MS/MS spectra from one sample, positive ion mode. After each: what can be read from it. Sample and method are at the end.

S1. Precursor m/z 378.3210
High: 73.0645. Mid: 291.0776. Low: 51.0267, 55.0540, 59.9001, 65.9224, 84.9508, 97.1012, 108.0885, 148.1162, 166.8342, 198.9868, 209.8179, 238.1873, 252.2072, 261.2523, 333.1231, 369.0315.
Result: Ion formula probably C20H44NO5+. A better scan would help confirm this. Elutes at 18.1 min.
Annotated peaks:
  73.0645 C4H9O+
  55.0540 C4H7+

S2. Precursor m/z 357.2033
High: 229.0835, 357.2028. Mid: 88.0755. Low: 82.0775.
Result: By mass alone: 88.0755 C4H10NO+. Elutes at 18.3 min.

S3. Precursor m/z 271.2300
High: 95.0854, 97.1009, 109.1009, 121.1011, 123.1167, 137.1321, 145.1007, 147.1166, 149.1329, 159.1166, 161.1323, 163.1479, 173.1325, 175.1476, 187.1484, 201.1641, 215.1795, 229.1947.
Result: Not annotated. Elutes at 18.4 min.

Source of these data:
Source given for the study: environmental samples
Instrument: Q Exactive
Preparation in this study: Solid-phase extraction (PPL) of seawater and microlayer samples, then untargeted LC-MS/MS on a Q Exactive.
Setting: seaspray mesocosm
Extract: solid-phase extraction (PPL)
Material: filter
Title: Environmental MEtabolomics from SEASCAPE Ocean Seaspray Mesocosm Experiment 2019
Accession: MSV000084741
